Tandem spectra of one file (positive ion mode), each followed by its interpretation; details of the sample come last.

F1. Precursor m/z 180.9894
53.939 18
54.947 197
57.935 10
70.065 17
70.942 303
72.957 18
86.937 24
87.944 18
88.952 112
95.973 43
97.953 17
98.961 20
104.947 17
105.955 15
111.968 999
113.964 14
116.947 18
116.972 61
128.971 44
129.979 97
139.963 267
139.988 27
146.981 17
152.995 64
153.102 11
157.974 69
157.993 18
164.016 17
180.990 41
Reads as inorganic or metal-containing ion. (p = 0.80). Elutes at 377 s.

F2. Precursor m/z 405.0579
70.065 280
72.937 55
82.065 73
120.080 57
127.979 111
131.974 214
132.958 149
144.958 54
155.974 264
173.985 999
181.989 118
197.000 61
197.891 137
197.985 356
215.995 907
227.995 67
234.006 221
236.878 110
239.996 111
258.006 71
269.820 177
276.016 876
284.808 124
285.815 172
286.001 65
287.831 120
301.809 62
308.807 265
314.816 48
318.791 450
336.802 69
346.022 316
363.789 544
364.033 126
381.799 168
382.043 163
Reads as iron adduct ion (FeC13H21N2O9+). (p = 0.60). Elutes at 378 s.

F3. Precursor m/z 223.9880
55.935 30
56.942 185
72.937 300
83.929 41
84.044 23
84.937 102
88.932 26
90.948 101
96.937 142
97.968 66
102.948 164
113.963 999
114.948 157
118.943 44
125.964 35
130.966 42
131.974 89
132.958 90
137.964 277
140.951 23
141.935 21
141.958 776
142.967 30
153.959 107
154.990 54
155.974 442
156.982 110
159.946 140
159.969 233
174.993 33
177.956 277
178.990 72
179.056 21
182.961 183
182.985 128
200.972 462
Reads as inorganic or metal-containing ion. (p = 0.80). Elutes at 379 s.

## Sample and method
Mass spectrometer: Q Exactive
Preparation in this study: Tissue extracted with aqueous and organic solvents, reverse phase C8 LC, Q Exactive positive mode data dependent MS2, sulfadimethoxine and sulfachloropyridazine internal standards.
Sample metadata: method: C8 reverse phase, positive mode, Q Exactive ddMS2; run type: pooled QC
Data set: Mice GIMap Small-Intestine Positive
